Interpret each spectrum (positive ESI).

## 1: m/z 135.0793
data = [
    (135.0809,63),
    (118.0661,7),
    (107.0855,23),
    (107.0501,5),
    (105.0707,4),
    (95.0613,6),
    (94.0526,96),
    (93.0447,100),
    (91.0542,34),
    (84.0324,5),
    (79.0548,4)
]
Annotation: Best ion formula, uncertain: C9H11O+. This ion alone may not settle the call. RT 0.1 min.

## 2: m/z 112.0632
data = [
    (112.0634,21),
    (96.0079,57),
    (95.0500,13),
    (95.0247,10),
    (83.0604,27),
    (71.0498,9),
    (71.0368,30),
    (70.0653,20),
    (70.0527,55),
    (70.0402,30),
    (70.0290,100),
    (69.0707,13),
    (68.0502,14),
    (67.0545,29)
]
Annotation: Losses from the precursor: C2H2O to 70.0527. Low-mass fragments fit 83.0604 C4H7N2+, 71.0498 C4H7O+, 70.0653 C4H8N+, 70.0290 C3H4NO+, 68.0502 C4H6N+, 67.0545 C5H7+. Formula: undetermined. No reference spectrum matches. RT 0.1 min.

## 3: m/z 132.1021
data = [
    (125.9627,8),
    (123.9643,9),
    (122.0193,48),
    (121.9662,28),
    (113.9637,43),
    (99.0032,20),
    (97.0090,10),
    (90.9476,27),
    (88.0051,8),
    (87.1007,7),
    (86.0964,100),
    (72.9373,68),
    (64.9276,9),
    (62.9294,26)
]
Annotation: Tentatively Leucine, CC(C)CC(N)C(=O)O or a related isomer (C6H13NO2, [M+H]+). Much of the strong signal is not assigned to this ion. RT 0.1 min.

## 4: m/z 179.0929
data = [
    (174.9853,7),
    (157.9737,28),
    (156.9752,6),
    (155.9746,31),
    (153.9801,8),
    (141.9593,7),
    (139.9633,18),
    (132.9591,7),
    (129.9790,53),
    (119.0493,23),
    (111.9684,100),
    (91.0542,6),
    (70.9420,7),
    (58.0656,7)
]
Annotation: The ion is C8H11N4O+. A better scan would help confirm this. Much of the strong signal is not assigned to this ion. RT 0.1 min.

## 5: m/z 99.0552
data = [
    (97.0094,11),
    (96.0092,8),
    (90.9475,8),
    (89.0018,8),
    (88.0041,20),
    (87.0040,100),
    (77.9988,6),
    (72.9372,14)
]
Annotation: The ion is C4H7N2O+. A better scan would help confirm this. Much of the strong signal is not assigned to this ion. RT 0.1 min.

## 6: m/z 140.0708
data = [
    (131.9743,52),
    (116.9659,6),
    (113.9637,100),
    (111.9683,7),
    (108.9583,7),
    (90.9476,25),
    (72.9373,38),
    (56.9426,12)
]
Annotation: Likely inorganic or metal-containing ion. RT 0.1 min.

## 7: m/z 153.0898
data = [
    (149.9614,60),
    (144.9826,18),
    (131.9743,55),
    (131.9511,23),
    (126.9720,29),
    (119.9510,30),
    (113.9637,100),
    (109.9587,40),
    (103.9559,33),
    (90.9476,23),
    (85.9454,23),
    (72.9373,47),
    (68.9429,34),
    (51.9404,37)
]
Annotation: Likely inorganic or metal-containing ion. RT 0.1 min.

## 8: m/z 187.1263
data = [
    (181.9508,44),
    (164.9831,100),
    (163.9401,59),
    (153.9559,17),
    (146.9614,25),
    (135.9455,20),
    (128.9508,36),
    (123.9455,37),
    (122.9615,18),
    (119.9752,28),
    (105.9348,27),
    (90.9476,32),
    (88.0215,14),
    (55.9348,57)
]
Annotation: Likely inorganic or metal-containing ion. RT 0.1 min.

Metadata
Organism: Mus musculus
Acquired on: Q Exactive
Preparation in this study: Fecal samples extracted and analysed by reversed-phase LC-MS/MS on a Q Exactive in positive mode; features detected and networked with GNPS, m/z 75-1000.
Material: feces
Time: age 13.5 weeks
Health: healthy
Method: RPLC positive mode Q Exactive
Medium: high-fat diet
Genotype: Ldlr knockout
Treatment: air (control)
Data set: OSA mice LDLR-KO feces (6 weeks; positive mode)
